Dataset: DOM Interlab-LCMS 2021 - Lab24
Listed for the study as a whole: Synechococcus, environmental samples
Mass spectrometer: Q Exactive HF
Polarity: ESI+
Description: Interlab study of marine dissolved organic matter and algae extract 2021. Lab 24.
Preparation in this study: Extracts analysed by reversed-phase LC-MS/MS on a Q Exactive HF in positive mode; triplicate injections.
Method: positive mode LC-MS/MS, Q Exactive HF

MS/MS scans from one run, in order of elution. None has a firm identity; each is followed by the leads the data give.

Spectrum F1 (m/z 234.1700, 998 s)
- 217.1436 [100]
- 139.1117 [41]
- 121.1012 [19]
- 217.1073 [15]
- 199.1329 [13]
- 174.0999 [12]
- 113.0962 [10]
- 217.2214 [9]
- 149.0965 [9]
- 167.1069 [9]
[M+NH4]+ of C11H20O4; a weak lead is 10-Methoxy-10-oxodecanoic acid, COC(=O)CCCCCCCCC(=O)O or something close to it. Confidence 0.66.
Possible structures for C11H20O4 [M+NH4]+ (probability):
  10-Methoxy-10-oxodecanoic acid, COC(=O)CCCCCCCCC(=O)O: 0.17
  Undecanedioic acid, O=C(O)CCCCCCCCCC(=O)O: 0.12
  none of these: 0.71

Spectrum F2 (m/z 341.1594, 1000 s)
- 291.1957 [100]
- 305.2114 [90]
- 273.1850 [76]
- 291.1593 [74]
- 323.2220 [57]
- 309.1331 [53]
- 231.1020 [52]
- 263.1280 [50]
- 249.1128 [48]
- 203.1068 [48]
Likely formula C17H24O7 ([M+H]+, ion C17H25O7+). Confidence 0.88.

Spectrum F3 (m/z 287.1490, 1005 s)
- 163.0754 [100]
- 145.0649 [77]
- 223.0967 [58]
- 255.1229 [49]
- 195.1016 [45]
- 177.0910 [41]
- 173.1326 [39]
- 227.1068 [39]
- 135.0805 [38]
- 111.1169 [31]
Likely formula C14H22O6 ([M+H]+, ion C14H23O6+). Confidence 0.91.

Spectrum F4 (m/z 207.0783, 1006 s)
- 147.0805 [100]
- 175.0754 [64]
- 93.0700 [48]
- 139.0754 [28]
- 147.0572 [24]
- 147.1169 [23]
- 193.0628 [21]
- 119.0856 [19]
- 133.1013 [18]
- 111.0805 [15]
Best ion formula, uncertain: C10H16KO2+. This ion alone may not settle the call.

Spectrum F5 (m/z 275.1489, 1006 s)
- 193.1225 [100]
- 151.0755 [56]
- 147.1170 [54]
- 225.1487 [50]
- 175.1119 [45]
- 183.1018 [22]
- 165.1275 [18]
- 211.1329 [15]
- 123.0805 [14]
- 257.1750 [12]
Likely formula C13H22O6 ([M+H]+, ion C13H23O6+). Confidence 0.86.

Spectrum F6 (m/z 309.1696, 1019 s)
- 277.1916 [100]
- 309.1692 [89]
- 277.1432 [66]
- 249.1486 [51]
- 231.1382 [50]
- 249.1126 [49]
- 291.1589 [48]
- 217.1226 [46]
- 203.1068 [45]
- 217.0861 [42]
The ion is C17H25O5+. Confidence 0.99.

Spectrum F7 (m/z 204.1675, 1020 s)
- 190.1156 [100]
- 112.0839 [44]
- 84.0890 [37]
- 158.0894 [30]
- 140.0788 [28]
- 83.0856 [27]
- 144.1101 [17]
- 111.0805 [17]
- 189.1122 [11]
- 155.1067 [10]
The ion is C11H23O3+. The selected precursor is its M+1 isotope peak.

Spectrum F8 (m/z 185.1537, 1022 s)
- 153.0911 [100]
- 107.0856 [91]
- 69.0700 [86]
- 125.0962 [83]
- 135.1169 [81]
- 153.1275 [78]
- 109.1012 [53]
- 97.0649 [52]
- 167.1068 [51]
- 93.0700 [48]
Likely formula C11H20O2 ([M+H]+, ion C11H21O2+). Confidence 0.90.

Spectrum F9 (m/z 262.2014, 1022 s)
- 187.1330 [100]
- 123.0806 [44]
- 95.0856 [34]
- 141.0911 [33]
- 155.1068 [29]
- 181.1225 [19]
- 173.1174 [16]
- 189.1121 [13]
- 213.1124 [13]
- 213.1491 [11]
Likely formula C13H24O4 ([M+NH4]+, ion C13H28NO4+). Confidence 0.90.

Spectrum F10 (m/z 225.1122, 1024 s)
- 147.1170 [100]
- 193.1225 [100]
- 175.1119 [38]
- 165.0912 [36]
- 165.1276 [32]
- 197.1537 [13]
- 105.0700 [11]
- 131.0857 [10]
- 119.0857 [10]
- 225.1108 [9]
Best ion formula, uncertain: C12H17O4+. May be an in-source fragment. Confidence 0.74.

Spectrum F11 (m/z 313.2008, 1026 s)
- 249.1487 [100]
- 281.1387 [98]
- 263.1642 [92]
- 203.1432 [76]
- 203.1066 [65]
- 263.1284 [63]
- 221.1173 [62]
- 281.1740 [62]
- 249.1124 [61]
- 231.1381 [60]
Likely formula C17H28O5 ([M+H]+, ion C17H29O5+). Confidence 0.83.

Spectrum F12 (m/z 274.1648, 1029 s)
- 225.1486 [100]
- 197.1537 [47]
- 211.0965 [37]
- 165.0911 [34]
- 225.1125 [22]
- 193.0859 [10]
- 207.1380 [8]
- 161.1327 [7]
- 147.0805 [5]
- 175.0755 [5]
Best ion formula, uncertain: C13H24NO5+. Confidence 0.84.

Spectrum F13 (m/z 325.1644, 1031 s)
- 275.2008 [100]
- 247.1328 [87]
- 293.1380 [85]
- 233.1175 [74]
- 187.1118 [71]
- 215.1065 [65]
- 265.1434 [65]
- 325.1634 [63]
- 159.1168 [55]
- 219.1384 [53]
Likely formula C17H24O6 ([M+H]+, ion C17H25O6+). Confidence 0.87.

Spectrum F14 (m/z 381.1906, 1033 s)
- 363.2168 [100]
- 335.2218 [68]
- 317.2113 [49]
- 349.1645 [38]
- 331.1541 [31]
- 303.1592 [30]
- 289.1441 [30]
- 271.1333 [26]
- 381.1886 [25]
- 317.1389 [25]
Likely formula C20H28O7 ([M+H]+, ion C20H29O7+). Confidence 0.84.

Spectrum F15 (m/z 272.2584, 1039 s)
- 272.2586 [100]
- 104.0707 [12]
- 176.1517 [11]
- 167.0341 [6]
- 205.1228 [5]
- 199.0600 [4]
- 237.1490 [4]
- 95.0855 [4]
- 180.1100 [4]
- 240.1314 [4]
Best ion formula, uncertain: C16H34NO2+.
